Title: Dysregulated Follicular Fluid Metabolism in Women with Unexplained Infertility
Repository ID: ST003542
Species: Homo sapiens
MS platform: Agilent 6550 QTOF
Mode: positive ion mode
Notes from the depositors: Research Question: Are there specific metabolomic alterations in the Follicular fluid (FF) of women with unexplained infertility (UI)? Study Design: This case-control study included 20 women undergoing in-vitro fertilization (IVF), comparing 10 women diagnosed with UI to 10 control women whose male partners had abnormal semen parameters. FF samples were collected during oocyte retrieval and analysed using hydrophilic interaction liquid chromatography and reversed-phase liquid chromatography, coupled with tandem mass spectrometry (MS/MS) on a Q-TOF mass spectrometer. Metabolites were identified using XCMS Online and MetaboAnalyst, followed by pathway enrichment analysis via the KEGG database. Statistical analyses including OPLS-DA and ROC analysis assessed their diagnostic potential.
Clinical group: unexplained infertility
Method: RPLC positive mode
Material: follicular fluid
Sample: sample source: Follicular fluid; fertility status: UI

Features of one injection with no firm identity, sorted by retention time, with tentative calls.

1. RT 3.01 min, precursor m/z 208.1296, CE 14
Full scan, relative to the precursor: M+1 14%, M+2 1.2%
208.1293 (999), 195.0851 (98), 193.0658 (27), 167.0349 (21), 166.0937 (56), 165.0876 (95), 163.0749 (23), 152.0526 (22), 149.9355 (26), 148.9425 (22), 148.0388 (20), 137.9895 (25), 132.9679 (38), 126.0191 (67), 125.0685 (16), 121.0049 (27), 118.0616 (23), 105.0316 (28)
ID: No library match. No confident formula.

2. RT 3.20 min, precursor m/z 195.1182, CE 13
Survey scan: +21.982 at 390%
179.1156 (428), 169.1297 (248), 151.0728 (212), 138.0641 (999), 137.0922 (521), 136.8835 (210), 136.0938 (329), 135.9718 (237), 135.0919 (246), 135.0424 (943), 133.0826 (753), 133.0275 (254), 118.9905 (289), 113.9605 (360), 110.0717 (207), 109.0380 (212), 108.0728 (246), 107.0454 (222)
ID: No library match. No confident formula.

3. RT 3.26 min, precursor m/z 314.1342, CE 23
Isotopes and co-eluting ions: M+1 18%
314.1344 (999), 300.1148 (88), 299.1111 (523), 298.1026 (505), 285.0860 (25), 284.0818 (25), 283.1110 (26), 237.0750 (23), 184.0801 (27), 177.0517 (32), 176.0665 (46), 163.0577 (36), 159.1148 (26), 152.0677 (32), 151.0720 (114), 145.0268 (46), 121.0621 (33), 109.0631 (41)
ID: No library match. Tentative formulas, best first: C16H21NNaO4+ 0.20.

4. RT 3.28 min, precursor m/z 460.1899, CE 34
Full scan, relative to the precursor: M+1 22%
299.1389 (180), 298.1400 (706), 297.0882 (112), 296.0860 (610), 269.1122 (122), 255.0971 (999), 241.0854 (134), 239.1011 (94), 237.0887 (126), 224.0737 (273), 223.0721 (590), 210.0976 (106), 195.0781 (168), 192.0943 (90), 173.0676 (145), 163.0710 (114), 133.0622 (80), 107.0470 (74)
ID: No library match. No confident formula.

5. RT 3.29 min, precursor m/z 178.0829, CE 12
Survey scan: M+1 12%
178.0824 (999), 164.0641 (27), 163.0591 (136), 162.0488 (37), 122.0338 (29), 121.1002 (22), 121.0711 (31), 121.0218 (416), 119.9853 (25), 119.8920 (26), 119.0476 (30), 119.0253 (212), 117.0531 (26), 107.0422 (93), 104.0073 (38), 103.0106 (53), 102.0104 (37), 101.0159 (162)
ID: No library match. No confident formula. Small ions: 117.0531 C5H9O3+.

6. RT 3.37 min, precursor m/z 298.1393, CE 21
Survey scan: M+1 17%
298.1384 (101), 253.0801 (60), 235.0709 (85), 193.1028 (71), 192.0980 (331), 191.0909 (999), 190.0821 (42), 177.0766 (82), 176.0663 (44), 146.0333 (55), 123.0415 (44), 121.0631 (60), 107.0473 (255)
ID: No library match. No confident formula.

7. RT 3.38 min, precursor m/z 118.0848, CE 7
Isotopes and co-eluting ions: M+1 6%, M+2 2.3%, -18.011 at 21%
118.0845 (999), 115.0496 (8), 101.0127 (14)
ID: Composition C5H12NO2+; not identified further. This scan alone may not settle the call.

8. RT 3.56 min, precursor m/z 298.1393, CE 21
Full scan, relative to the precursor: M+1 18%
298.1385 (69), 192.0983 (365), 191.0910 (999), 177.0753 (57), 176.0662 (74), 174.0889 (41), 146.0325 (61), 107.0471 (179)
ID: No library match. No confident formula.

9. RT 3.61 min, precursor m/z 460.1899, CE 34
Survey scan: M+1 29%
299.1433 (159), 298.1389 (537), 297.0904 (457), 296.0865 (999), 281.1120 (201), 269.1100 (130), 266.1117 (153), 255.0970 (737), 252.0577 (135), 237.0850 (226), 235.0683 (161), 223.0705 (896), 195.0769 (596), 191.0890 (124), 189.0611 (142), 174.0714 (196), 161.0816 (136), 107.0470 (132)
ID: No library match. Tentative formulas, best first: C19H30N3O10+ 0.33. Mass differences fit C6H10O5 to 298.1389.

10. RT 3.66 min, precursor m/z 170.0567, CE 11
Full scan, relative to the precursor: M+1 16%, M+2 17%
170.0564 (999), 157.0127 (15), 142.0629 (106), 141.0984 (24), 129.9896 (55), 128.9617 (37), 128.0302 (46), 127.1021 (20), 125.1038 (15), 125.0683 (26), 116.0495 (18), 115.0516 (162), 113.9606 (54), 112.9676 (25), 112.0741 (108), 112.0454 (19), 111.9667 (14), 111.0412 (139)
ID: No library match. No confident formula. Mass differences fit CO to 142.0629.

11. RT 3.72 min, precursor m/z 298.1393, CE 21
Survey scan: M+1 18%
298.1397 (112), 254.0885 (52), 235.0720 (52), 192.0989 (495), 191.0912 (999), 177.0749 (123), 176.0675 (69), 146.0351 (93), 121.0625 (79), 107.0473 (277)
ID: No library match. No confident formula.

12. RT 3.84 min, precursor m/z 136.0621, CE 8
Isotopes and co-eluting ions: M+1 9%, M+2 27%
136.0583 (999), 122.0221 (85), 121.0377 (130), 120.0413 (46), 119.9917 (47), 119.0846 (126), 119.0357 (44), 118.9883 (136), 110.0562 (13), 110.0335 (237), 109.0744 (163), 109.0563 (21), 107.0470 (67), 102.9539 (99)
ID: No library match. No confident formula. Mass differences fit NH3 to 119.0357.

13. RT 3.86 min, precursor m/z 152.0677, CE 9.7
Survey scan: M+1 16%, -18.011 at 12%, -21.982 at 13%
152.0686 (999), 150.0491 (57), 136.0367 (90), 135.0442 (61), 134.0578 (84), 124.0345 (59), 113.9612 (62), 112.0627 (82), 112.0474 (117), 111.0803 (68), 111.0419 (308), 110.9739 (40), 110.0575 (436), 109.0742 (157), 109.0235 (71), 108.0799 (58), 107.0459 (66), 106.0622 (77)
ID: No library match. No confident formula. Mass differences fit H2O to 134.0578, C2H2O to 110.0575, CH3NO to 107.0459, CH2O2 to 106.0622.

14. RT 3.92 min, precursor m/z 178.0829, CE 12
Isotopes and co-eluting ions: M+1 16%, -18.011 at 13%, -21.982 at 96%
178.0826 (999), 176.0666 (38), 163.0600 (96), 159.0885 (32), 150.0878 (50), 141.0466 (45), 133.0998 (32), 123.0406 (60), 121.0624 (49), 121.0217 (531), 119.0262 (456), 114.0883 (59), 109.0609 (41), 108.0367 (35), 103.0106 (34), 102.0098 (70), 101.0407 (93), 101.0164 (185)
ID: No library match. No confident formula.

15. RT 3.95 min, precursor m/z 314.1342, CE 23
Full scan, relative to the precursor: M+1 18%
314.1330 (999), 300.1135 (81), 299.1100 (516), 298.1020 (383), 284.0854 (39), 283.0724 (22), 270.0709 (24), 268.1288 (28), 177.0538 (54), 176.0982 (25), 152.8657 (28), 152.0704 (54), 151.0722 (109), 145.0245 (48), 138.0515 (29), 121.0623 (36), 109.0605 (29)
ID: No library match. Tentative formulas, best first: C13H20N3O6+ 0.25; C16H21NNaO4+ 0.21.
